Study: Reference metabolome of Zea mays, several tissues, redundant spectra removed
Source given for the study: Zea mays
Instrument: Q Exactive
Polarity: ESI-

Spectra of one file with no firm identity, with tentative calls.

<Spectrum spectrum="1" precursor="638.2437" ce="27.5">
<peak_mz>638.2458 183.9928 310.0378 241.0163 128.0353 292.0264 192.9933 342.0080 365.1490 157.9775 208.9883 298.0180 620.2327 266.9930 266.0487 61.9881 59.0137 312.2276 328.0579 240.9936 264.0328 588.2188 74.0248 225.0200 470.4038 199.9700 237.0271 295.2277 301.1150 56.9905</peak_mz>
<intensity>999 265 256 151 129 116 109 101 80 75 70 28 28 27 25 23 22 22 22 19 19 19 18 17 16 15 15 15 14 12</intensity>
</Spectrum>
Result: Neutral losses: H2O to 620.2327. By mass alone: 128.0353 C5H6NO3-, 74.0248 C2H4NO2-, 59.0137 C2H3O2-.

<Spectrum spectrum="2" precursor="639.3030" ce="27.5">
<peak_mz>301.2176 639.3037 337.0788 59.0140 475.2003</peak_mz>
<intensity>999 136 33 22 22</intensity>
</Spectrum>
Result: C32H47O13-; most likely C32H48O13 as [M-H]-. No structure assigned.
Assigned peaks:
301.2176 C20H29O2-
639.3037 C32H47O13- (precursor)

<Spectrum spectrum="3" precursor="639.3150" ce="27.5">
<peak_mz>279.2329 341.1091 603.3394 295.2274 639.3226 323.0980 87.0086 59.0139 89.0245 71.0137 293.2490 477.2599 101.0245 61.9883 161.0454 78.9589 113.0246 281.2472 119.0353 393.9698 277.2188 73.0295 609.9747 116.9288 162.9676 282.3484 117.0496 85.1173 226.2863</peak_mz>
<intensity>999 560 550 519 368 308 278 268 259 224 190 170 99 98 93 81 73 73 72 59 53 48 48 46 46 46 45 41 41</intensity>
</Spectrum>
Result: By mass alone: 161.0454 C6H9O5-, 113.0246 C5H5O3-, 101.0245 C4H5O3-, 89.0245 C3H5O3-, 87.0086 C3H3O3-, 71.0137 C3H3O2-, 59.0139 C2H3O2-. Possible markers: 89.0245 (lactate).

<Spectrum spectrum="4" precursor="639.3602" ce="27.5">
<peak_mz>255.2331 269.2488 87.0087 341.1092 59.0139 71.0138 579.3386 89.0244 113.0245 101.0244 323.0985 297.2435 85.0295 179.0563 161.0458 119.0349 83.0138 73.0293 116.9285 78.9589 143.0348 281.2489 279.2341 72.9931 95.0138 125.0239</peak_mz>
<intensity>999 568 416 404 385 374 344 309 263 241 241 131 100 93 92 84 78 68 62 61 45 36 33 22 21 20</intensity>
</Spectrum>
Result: C30H55O14-; most likely C28H52O12 as [M+CH3COO]-. No structure assigned.
Assigned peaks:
59.0139 C2H3O2-
71.0138 C3H3O2-
73.0293 C3H5O2-
83.0138 C4H3O2-
85.0295 C4H5O2-
87.0087 C3H3O3-
89.0244 C3H5O3-
101.0244 C4H5O3-
113.0245 C5H5O3-
119.0349 C4H7O4-
143.0348 C6H7O4-
161.0458 C6H9O5-
179.0563 C6H11O6-
255.2331 C16H31O2-
269.2488 C17H33O2-
297.2435 C18H33O3-
323.0985 C12H19O10-
341.1092 C12H21O11-
579.3386 C28H51O12-
Structure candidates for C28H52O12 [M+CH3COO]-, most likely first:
alpha,alpha'-Trehalose 6-palmitate, CCCCCCCCCCCCCCCC(=O)OCC1OC(OC2OC(CO)C(O)C(O)C2O)C(O)C(O)C1O (6%)
CCCCCCCCCCCCCCCC(=O)OC1C(CO)OC(OC2(CO)OC(CO)C(O)C2O)C(O)C1O (5%)
not listed (89%)

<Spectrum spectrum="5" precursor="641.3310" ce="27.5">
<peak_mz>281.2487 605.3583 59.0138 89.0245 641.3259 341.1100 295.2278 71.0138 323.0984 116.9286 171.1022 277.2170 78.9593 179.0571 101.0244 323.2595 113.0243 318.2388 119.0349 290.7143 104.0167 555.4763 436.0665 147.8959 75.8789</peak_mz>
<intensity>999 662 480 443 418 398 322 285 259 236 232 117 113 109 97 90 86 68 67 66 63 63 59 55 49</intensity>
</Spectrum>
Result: By mass alone: 171.1022 C9H15O3-, 119.0349 C4H7O4-, 113.0243 C5H5O3-, 101.0244 C4H5O3-, 89.0245 C3H5O3-, 71.0138 C3H3O2-, 59.0138 C2H3O2-. Possible markers: 89.0245 (lactate).

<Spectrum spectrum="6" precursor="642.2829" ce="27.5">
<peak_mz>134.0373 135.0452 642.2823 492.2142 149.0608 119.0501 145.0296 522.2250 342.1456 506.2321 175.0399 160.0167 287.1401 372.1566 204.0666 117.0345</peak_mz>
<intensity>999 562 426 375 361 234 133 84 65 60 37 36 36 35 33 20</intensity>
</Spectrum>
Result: Best ion formula, uncertain: C36H40N3O8-.
Assigned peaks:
119.0501 C8H7O-
134.0373 C8H6O2-•
135.0452 C8H7O2-
145.0296 C9H5O2-
149.0608 C9H9O2-
342.1456 C18H20N3O4-
492.2142 C27H30N3O6-
506.2321 C33H32NO4-
642.2823 C36H40N3O8- (precursor)

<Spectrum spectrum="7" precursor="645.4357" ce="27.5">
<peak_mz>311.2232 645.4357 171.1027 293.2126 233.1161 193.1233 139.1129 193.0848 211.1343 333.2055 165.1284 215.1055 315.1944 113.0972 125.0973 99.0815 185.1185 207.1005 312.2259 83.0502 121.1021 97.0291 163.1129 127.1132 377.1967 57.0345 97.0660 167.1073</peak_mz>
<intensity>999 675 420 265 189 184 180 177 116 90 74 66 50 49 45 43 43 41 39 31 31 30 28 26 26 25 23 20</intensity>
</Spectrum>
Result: By mass alone: 171.1027 C9H15O3-, 165.1284 C11H17O-, 139.1129 C9H15O-.

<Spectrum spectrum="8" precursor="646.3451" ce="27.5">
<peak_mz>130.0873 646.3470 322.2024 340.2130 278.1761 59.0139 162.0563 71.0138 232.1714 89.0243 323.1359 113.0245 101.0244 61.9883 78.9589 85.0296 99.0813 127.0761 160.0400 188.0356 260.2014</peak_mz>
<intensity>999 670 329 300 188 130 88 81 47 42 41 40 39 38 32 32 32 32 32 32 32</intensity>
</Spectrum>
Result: Ranked ion formulas (unconfirmed): C31H52NO13- (score 0.81, explains 93%). Assuming C31H52NO13-: fragments: 340.2130 C18H30NO5-, 322.2024 C18H28NO4-, 278.1761 C16H24NO3-, 162.0563 C9H8NO2-, 130.0873 C6H12NO2-, 113.0245 C5H5O3-, 89.0243 C3H5O3-, 71.0138 C3H3O2-, 59.0139 C2H3O2-.

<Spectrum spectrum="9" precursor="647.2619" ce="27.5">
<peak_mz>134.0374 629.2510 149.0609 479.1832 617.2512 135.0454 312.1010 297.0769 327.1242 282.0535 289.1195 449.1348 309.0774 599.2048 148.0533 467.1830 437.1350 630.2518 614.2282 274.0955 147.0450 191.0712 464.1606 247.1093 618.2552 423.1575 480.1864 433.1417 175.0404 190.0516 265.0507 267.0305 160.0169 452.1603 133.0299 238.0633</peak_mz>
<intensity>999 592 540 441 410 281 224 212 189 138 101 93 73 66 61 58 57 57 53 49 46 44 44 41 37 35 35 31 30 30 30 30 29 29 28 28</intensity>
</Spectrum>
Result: Ranked ion formulas (unconfirmed): C32H40FN2O11- (score 0.80, explains 97%); C35H39N2O10- (score 0.15, explains 97%). If right, neutral C32H41FN2O11, [M-H]-. Assuming C32H40FN2O11-: assigned ions: 629.2510 C32H38FN2O10-, 617.2512 C31H38FN2O10-, 599.2048 C30H32FN2O10-, 449.1348 C21H22FN2O8-, 147.0450 C9H7O2-. Neutral losses: H2O to 629.2510, CH2O to 617.2512.

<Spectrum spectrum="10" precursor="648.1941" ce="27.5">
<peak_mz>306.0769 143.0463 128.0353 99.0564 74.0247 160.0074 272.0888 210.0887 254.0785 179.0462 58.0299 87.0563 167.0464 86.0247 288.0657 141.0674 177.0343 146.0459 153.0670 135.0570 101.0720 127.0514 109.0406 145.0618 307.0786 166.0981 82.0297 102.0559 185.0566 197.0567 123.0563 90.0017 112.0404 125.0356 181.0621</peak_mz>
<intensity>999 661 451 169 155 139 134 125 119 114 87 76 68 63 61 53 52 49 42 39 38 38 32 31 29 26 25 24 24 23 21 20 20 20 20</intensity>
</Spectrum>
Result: By mass alone: 143.0463 C5H7N2O3-, 128.0353 C5H6NO3-, 99.0564 C4H7N2O-, 87.0563 C3H7N2O-, 86.0247 C3H4NO2-, 74.0247 C2H4NO2-, 58.0299 C2H4NO-. Possible markers: 74.0247 (glycinate).

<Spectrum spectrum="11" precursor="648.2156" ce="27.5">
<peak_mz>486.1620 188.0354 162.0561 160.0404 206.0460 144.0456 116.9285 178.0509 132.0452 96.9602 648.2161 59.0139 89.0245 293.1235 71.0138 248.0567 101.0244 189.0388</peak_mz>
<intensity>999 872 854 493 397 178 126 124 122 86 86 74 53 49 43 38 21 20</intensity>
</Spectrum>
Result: Ranked ion formulas (unconfirmed): C27H38NO17- (score 0.66, explains 88%). Assuming C27H38NO17-: fragments: 486.1620 C21H28NO12-, 293.1235 C12H21O8-, 206.0460 C10H8NO4-, 188.0354 C10H6NO3-, 178.0509 C9H8NO3-, 162.0561 C9H8NO2-, 160.0404 C9H6NO2-, 144.0456 C9H6NO-, 132.0452 C8H6NO-, 89.0245 C3H5O3-, 71.0138 C3H3O2-, 59.0139 C2H3O2-. Neutral losses: C6H10O5 to 486.1620.

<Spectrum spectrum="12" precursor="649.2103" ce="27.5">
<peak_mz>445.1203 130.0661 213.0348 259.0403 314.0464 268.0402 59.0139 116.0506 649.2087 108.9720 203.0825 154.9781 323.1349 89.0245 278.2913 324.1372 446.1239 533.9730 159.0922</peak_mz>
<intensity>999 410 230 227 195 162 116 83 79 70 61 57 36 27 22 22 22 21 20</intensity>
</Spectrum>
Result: By mass alone: 130.0661 C9H8N-, 116.0506 C8H6N-, 59.0139 C2H3O2-.

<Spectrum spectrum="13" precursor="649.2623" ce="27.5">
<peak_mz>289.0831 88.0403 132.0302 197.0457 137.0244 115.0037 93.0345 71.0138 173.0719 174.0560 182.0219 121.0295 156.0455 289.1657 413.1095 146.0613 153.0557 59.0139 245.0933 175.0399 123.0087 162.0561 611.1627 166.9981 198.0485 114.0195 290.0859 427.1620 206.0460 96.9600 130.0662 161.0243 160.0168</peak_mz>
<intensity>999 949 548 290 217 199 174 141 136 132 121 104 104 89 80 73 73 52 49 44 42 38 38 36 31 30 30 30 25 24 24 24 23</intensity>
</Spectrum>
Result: By mass alone: 153.0557 C8H9O3-, 115.0037 C4H3O4-, 93.0345 C6H5O-, 88.0403 C3H6NO2-, 71.0138 C3H3O2-, 59.0139 C2H3O2-. Possible markers: 93.0345 (phenolate).

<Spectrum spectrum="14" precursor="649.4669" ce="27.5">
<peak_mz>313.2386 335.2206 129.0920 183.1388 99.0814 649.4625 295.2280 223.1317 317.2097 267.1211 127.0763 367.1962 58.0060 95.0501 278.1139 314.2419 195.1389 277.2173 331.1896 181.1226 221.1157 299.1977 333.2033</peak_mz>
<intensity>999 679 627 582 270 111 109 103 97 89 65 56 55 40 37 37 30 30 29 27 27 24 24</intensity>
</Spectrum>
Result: By mass alone: 129.0920 C7H13O2-, 127.0763 C7H11O2-, 99.0814 C6H11O-.

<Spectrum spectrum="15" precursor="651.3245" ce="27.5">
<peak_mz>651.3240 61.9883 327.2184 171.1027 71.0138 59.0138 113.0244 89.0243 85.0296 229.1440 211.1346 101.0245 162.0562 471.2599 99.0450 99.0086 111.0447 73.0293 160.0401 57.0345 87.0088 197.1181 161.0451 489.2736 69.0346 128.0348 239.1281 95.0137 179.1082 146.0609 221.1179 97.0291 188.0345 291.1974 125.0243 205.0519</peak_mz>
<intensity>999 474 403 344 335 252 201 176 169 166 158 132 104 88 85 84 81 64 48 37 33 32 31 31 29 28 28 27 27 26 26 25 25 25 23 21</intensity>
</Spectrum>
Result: Ranked ion formulas (unconfirmed): C31H47N4O11- (score 0.12, explains 95%). Neutral losses: C6H12O6 to 471.2599, C12H20O10 to 327.2184. By mass alone: 171.1027 C9H15O3-, 128.0348 C5H6NO3-, 113.0244 C5H5O3-, 111.0447 C6H7O2-, 101.0245 C4H5O3-, 99.0450 C5H7O2-, 99.0086 C4H3O3-, 97.0291 C5H5O2-, 95.0137 C5H3O2-, 89.0243 C3H5O3-, 87.0088 C3H3O3-, 85.0296 C4H5O2-, 73.0293 C3H5O2-, 71.0138 C3H3O2-, 69.0346 C4H5O-, 59.0138 C2H3O2-, 57.0345 C3H5O-. Possible markers: 113.0244 (hexuronic acid or hexose fragment), 89.0243 (lactate).

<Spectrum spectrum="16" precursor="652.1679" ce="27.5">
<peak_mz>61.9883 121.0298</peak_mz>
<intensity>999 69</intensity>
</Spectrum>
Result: Ranked ion formulas (unconfirmed): C32H30NO14- (score 0.53, explains 82%).
